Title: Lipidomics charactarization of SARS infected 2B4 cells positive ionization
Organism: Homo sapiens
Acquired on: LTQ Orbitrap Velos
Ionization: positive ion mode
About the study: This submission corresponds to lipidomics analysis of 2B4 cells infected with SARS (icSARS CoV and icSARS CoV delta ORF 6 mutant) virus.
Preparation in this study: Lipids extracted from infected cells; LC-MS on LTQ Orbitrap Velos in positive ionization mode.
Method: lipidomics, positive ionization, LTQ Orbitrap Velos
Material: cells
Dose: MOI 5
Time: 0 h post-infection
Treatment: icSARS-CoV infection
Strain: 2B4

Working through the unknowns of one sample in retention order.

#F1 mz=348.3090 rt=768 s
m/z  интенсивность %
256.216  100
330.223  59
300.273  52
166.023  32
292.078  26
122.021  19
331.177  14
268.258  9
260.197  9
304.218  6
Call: Composition C19H42NO4+; not identified further. A better scan would help confirm this.

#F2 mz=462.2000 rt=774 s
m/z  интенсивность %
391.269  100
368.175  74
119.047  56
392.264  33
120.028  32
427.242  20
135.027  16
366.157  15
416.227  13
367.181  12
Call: Ion formula probably C26H28N3O5+. (p = 0.54).
Peaks: 368.175 = C24H22N3O+ loss of C2H6O4; 366.157 = C24H20N3O+ loss of C2H8O4; 120.028 = C3H6NO4+; 119.047 = C6H5N3+•

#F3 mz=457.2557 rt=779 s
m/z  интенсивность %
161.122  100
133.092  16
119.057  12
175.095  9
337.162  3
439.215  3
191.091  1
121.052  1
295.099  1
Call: Ion formula probably C27H37O6+. A better scan would help confirm this. Much of the strong signal is not assigned to this ion.

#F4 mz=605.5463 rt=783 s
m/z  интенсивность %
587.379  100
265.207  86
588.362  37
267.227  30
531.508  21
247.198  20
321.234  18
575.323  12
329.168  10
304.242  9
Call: Composition C39H73O4+; not identified further. A better scan would help confirm this. Much of the strong signal is not assigned to this ion.

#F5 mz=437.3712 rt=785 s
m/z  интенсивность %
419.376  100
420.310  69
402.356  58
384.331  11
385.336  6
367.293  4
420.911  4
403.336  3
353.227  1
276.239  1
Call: Ion formula probably C26H49N2O3+. A better scan would help confirm this. Much of the strong signal is not assigned to this ion.

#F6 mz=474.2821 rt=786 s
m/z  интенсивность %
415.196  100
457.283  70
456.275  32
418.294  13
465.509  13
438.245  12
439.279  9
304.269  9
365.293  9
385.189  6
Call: Ion formula probably C27H40NO6+.

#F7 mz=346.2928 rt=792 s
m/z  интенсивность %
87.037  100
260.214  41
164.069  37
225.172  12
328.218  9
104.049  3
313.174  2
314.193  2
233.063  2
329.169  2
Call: Composition C19H40NO4+; not identified further. A better scan would help confirm this. Much of the strong signal is not assigned to this ion.

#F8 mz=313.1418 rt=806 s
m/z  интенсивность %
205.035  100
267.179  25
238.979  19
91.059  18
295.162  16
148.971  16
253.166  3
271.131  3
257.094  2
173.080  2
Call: Composition C19H21O4+; not identified further. A better scan would help confirm this. Much of the strong signal is not assigned to this ion.

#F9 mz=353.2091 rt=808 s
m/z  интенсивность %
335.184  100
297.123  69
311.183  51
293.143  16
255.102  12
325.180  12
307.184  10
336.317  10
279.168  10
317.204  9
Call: Ion formula probably C23H29O3+. A better scan would help confirm this. Much of the strong signal is not assigned to this ion.

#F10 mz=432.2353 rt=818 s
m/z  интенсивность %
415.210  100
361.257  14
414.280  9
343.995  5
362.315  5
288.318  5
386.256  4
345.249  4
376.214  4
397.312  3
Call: Ion formula probably C24H34NO6+. (p = 0.79).
Peaks: 415.210 = C24H31O6+ loss of NH3

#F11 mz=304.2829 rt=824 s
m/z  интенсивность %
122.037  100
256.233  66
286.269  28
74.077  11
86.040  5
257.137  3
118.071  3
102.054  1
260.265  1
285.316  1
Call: Ion formula probably C17H38NO3+. A better scan would help confirm this.

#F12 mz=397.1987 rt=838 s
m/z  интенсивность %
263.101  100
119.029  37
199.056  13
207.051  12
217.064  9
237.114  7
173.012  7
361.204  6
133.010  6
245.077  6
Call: Composition C24H29O5+; not identified further. A better scan would help confirm this. Much of the strong signal is not assigned to this ion.

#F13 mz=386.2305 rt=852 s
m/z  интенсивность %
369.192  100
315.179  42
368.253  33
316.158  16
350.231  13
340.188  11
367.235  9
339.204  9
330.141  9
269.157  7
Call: Ion formula probably C23H32NO4+. A better scan would help confirm this.

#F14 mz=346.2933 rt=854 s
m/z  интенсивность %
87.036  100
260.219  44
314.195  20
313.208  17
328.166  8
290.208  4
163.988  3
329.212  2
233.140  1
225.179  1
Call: Ion formula probably C19H40NO4+. A better scan would help confirm this. Much of the strong signal is not assigned to this ion.

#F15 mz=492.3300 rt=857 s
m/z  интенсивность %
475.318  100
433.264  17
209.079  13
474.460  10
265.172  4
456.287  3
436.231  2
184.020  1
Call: Composition C28H46NO6+; not identified further. A better scan would help confirm this. Much of the strong signal is not assigned to this ion.
